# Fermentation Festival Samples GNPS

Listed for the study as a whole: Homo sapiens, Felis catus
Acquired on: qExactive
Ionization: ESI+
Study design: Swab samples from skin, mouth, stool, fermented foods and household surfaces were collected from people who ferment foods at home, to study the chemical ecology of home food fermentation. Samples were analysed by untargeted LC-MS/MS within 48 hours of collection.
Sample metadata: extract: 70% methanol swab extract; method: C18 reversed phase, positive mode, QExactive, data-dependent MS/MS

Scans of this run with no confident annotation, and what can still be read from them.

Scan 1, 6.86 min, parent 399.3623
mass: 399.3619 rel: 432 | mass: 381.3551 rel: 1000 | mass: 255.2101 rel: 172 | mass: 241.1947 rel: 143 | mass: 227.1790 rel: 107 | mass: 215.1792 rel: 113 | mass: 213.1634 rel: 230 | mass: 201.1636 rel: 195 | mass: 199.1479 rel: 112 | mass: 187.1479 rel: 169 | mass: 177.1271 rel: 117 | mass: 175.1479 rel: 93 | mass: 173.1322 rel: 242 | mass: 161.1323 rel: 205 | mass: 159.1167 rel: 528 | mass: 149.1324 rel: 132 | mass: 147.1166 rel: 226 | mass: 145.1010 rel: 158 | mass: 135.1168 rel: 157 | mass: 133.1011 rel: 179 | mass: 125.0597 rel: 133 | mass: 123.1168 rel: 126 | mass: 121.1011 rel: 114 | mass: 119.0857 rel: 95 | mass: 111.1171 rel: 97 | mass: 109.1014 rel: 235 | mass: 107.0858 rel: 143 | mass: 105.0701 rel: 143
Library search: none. Formula: undetermined. By mass alone: 173.1322 C13H17+, 161.1323 C12H17+, 159.1167 C12H15+, 149.1324 C11H17+, 147.1166 C11H15+, 145.1010 C11H13+, 135.1168 C10H15+, 133.1011 C10H13+, 123.1168 C9H15+, 119.0857 C9H11+, 111.1171 C8H15+, 109.1014 C8H13+, 107.0858 C8H11+, 105.0701 C8H9+.

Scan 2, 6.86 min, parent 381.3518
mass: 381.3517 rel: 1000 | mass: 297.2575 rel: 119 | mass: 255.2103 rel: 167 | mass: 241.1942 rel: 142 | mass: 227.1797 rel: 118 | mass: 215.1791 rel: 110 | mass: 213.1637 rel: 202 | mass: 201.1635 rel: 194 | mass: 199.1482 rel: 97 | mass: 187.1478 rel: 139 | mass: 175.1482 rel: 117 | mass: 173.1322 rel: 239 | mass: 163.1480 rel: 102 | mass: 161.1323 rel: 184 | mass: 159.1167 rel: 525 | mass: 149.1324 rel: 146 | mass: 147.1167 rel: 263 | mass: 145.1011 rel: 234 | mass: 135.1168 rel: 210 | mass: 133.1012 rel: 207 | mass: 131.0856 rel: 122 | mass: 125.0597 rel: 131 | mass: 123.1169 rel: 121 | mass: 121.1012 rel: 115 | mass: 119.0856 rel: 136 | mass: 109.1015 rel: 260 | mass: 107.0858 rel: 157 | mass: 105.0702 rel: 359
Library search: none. Formula: undetermined. By mass alone: 173.1322 C13H17+, 163.1480 C12H19+, 161.1323 C12H17+, 159.1167 C12H15+, 149.1324 C11H17+, 147.1167 C11H15+, 145.1011 C11H13+, 135.1168 C10H15+, 133.1012 C10H13+, 131.0856 C10H11+, 123.1169 C9H15+, 119.0856 C9H11+, 109.1015 C8H13+, 107.0858 C8H11+, 105.0702 C8H9+.

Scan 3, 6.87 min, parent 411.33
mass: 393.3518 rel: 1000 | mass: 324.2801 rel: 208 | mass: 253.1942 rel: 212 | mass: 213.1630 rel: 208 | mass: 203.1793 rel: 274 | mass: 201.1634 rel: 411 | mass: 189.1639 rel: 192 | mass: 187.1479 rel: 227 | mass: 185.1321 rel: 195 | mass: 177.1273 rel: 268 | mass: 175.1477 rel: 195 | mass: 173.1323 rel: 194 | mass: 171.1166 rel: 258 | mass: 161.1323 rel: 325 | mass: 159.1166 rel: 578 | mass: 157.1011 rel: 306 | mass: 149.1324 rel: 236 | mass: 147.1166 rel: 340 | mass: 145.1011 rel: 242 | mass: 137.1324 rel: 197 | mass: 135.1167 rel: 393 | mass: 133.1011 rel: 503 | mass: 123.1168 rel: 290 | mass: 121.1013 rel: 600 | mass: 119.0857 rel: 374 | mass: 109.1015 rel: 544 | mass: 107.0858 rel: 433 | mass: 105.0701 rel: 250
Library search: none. Formula: undetermined. By mass alone: 173.1323 C13H17+, 171.1166 C13H15+, 161.1323 C12H17+, 159.1166 C12H15+, 157.1011 C12H13+, 149.1324 C11H17+, 147.1166 C11H15+, 145.1011 C11H13+, 137.1324 C10H17+, 135.1167 C10H15+, 133.1011 C10H13+, 123.1168 C9H15+, 119.0857 C9H11+, 109.1015 C8H13+, 107.0858 C8H11+, 105.0701 C8H9+.

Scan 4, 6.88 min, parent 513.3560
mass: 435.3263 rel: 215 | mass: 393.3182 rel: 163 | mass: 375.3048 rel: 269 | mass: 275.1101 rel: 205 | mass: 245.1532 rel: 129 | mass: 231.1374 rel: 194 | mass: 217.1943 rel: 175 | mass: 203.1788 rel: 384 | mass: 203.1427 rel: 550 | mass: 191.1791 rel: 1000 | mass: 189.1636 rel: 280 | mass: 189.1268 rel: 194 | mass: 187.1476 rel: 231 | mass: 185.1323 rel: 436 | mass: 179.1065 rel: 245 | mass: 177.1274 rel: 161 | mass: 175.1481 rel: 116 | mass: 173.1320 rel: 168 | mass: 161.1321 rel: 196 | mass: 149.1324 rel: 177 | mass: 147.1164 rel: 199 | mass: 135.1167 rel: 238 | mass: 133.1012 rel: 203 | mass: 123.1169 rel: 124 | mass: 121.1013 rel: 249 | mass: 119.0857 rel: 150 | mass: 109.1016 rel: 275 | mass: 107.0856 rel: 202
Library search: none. Formula: undetermined. By mass alone: 173.1320 C13H17+, 161.1321 C12H17+, 149.1324 C11H17+, 147.1164 C11H15+, 135.1167 C10H15+, 133.1012 C10H13+, 123.1169 C9H15+, 119.0857 C9H11+, 109.1016 C8H13+, 107.0856 C8H11+.

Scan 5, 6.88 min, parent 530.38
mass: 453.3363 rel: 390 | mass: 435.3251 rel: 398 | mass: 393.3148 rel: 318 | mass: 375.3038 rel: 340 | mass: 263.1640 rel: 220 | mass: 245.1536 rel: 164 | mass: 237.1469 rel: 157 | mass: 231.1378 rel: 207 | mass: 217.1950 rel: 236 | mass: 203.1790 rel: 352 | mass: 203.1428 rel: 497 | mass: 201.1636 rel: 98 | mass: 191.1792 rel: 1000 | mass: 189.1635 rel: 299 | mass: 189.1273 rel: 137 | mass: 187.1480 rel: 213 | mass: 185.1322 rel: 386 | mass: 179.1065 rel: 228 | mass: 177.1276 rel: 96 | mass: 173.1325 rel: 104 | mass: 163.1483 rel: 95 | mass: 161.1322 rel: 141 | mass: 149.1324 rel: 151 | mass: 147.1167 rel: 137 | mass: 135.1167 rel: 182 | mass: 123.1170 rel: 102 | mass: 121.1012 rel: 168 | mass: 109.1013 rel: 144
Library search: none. Formula: undetermined. By mass alone: 173.1325 C13H17+, 163.1483 C12H19+, 161.1322 C12H17+, 149.1324 C11H17+, 147.1167 C11H15+, 135.1167 C10H15+, 123.1170 C9H15+, 109.1013 C8H13+.

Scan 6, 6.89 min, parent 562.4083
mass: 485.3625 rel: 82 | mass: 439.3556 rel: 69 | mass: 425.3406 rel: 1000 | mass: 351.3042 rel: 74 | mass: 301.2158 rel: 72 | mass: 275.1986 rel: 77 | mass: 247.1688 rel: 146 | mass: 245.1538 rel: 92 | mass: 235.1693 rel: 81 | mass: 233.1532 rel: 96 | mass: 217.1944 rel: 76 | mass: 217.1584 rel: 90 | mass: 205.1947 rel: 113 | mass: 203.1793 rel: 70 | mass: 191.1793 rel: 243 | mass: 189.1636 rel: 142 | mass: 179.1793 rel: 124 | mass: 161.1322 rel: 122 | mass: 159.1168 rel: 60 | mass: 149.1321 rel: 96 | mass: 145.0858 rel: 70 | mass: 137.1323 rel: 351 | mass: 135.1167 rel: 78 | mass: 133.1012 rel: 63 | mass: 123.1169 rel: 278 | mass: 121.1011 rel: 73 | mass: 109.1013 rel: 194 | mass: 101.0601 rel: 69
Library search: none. Formula: undetermined. By mass alone: 161.1322 C12H17+, 159.1168 C12H15+, 149.1321 C11H17+, 137.1323 C10H17+, 135.1167 C10H15+, 133.1012 C10H13+, 123.1169 C9H15+, 109.1013 C8H13+, 101.0601 C5H9O2+.

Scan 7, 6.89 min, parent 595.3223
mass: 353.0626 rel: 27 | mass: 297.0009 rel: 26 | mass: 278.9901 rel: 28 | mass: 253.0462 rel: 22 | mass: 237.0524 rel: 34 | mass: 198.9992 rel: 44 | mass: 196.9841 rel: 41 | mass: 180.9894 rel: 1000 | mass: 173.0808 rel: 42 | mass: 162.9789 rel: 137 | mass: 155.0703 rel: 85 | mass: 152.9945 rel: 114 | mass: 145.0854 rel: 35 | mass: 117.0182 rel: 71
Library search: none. Formula: undetermined.

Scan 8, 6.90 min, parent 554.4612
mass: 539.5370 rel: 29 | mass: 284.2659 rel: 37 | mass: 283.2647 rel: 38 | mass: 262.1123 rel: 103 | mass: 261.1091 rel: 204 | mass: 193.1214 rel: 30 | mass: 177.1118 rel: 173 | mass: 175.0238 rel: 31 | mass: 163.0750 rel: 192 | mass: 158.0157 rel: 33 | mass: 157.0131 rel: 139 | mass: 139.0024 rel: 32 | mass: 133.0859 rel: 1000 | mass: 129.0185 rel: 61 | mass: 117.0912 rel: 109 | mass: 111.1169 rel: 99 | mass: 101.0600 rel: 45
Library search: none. Formula: undetermined. By mass alone: 117.0912 C6H13O2+, 111.1169 C8H15+.

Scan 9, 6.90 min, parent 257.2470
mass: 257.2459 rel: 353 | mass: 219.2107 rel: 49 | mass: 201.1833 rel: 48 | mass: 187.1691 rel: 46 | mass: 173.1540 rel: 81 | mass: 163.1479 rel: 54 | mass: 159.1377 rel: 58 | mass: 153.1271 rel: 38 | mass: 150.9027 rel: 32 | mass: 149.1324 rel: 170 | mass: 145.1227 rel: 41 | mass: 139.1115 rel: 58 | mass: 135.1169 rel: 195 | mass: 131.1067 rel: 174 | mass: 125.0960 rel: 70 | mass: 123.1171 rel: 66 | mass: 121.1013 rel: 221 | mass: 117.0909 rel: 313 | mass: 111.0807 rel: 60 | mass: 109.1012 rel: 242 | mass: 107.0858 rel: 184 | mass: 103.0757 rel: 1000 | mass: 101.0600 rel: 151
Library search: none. Formula: undetermined. By mass alone: 173.1540 C10H21O2+, 131.1067 C7H15O2+, 103.0757 C5H11O2+, 101.0600 C5H9O2+.

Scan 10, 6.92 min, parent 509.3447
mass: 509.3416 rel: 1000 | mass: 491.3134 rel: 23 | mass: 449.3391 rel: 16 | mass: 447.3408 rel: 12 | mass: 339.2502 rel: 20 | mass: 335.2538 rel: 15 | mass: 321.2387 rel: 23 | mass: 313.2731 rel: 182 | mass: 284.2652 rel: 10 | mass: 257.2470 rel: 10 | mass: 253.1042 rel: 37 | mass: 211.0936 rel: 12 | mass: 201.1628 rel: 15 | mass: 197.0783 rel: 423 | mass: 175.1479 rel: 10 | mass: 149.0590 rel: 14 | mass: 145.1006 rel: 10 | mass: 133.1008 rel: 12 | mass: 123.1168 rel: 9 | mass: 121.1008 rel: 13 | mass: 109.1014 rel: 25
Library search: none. Formula: undetermined. By mass alone: 109.1014 C8H13+.

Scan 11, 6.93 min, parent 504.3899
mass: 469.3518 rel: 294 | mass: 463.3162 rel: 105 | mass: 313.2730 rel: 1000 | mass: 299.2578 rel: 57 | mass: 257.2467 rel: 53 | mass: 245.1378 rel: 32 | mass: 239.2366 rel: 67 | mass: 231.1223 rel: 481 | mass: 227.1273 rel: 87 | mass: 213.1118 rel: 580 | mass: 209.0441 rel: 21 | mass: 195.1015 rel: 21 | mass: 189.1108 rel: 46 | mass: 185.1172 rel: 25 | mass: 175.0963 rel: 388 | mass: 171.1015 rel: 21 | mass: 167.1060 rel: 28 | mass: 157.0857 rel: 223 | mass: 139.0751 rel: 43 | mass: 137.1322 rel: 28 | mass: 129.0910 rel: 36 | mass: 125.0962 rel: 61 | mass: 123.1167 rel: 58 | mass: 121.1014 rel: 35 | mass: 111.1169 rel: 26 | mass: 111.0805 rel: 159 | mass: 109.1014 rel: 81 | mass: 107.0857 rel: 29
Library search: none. Formula: undetermined. By mass alone: 125.0962 C8H13O+, 123.1167 C9H15+, 111.0805 C7H11O+, 109.1014 C8H13+.

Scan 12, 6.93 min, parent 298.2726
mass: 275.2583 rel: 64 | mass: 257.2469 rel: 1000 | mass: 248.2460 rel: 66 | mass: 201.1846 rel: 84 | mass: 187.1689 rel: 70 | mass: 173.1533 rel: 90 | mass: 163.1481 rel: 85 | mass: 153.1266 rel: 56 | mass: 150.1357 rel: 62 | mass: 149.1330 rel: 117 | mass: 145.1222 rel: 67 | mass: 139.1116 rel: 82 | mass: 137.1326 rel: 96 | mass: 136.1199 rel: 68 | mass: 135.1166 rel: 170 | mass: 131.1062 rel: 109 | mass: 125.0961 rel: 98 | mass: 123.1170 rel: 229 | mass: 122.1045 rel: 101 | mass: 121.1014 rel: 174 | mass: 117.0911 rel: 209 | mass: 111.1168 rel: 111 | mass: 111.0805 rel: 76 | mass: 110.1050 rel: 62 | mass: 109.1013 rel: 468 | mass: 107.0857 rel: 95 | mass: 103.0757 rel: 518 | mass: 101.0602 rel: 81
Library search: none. Formula: undetermined. By mass alone: 137.1326 C10H17+, 125.0961 C8H13O+, 123.1170 C9H15+, 117.0911 C6H13O2+, 111.1168 C8H15+, 111.0805 C7H11O+, 109.1013 C8H13+, 103.0757 C5H11O2+, 101.0602 C5H9O2+.

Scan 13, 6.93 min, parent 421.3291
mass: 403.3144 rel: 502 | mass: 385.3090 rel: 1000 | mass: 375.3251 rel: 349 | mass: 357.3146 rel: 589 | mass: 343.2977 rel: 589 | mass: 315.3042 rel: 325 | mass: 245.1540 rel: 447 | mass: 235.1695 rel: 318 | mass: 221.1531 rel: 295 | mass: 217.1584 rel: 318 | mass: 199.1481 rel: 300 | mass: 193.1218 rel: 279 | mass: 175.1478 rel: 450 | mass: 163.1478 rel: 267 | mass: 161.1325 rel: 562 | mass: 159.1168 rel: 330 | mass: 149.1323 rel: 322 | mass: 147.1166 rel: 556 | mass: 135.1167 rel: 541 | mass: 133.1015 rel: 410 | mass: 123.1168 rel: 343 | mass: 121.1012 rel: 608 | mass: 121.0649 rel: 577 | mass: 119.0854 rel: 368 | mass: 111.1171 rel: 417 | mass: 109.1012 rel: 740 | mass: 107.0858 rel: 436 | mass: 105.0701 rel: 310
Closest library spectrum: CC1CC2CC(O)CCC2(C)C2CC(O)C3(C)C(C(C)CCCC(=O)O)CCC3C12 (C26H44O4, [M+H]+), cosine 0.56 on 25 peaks; too weak to name it. Formula: undetermined. By mass alone: 163.1478 C12H19+, 161.1325 C12H17+, 159.1168 C12H15+, 149.1323 C11H17+, 147.1166 C11H15+, 135.1167 C10H15+, 133.1015 C10H13+, 123.1168 C9H15+, 121.0649 C8H9O+, 119.0854 C9H11+, 111.1171 C8H15+, 109.1012 C8H13+, 107.0858 C8H11+, 105.0701 C8H9+.

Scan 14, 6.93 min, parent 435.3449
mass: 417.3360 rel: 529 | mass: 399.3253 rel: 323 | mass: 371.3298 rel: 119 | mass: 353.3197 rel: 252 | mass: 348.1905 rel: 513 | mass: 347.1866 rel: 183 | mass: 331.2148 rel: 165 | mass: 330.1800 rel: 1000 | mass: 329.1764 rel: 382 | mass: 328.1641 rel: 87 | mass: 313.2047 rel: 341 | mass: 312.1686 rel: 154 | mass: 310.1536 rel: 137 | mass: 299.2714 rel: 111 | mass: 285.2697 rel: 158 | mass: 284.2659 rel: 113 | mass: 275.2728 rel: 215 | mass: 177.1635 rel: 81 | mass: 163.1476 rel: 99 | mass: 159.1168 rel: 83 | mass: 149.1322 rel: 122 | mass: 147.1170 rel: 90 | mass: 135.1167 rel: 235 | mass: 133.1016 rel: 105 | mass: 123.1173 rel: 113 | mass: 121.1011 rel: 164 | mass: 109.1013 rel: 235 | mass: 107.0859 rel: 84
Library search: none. Formula: undetermined. By mass alone: 163.1476 C12H19+, 159.1168 C12H15+, 149.1322 C11H17+, 147.1170 C11H15+, 135.1167 C10H15+, 133.1016 C10H13+, 123.1173 C9H15+, 109.1013 C8H13+, 107.0859 C8H11+.

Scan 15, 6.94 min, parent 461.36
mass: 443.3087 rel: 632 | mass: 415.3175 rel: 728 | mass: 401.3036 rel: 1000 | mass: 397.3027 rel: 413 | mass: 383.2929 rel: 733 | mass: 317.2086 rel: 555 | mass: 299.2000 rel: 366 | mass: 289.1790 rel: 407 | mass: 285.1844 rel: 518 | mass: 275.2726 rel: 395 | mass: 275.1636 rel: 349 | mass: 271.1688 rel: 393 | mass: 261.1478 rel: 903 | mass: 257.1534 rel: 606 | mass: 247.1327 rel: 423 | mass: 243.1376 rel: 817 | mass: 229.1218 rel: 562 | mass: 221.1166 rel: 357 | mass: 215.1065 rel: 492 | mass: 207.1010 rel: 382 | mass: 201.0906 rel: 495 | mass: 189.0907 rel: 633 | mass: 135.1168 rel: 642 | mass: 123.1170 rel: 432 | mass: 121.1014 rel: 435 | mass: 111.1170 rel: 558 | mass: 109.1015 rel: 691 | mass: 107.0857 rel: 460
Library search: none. Formula: undetermined. By mass alone: 135.1168 C10H15+, 123.1170 C9H15+, 111.1170 C8H15+, 109.1015 C8H13+, 107.0857 C8H11+.

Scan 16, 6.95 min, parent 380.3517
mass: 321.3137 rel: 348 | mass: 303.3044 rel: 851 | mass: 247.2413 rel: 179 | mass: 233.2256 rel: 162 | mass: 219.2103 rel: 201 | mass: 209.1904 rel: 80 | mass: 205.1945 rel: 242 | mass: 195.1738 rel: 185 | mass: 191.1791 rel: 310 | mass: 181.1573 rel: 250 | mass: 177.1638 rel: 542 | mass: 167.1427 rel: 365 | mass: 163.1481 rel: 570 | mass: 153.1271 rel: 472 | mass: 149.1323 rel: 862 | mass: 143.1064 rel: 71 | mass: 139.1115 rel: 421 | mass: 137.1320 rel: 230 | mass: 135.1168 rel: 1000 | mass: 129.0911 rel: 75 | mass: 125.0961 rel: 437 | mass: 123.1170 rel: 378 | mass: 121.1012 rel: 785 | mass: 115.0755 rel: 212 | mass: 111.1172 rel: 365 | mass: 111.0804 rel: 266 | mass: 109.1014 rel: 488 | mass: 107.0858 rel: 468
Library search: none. Formula: undetermined. By mass alone: 163.1481 C12H19+, 149.1323 C11H17+, 137.1320 C10H17+, 135.1168 C10H15+, 129.0911 C7H13O2+, 123.1170 C9H15+, 115.0755 C6H11O2+, 111.1172 C8H15+, 109.1014 C8H13+, 107.0858 C8H11+.

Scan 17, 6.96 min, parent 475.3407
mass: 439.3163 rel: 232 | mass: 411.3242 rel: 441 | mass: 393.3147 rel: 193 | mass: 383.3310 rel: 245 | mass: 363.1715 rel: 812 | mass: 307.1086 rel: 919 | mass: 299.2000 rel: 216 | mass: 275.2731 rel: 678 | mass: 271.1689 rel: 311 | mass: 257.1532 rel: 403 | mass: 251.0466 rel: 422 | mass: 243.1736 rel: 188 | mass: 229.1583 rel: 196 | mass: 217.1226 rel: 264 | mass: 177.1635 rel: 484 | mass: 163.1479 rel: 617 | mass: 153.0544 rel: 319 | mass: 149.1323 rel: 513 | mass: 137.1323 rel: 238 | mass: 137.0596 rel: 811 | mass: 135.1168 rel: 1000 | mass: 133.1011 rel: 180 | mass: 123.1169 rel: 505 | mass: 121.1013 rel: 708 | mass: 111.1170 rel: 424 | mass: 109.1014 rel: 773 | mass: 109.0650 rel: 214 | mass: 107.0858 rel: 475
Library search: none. Formula: undetermined. By mass alone: 163.1479 C12H19+, 149.1323 C11H17+, 137.1323 C10H17+, 135.1168 C10H15+, 133.1011 C10H13+, 123.1169 C9H15+, 111.1170 C8H15+, 109.1014 C8H13+, 109.0650 C7H9O+, 107.0858 C8H11+.

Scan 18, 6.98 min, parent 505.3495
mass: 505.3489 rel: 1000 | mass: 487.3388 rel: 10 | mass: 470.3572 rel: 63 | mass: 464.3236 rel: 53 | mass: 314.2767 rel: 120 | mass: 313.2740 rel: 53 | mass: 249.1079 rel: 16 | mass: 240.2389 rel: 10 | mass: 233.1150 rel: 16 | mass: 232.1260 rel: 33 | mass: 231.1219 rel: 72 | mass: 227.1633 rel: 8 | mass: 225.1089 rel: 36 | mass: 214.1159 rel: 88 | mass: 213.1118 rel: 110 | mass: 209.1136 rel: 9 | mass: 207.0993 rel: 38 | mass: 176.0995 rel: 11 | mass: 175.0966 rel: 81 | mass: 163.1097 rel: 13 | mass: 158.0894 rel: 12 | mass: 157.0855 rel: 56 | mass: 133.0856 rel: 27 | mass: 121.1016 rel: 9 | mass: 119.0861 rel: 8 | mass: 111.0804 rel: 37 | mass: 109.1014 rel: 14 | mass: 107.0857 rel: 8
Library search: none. Formula: undetermined. By mass alone: 119.0861 C9H11+, 109.1014 C8H13+, 107.0857 C8H11+.

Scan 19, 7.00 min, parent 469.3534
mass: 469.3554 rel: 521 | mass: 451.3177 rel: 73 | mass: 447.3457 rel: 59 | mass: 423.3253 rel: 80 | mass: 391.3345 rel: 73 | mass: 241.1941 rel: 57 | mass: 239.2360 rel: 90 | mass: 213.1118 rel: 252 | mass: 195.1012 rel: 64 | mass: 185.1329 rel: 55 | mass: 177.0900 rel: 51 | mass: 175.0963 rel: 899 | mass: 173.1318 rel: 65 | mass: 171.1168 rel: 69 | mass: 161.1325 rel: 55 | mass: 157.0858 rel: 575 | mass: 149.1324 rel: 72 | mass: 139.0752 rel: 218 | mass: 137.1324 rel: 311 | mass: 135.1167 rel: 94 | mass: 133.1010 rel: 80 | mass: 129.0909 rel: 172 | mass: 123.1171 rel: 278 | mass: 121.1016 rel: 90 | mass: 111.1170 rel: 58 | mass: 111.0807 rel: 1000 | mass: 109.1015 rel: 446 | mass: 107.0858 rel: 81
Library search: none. Formula: undetermined. By mass alone: 173.1318 C13H17+, 171.1168 C13H15+, 161.1325 C12H17+, 149.1324 C11H17+, 137.1324 C10H17+, 135.1167 C10H15+, 133.1010 C10H13+, 123.1171 C9H15+, 111.1170 C8H15+, 111.0807 C7H11O+, 109.1015 C8H13+, 107.0858 C8H11+.
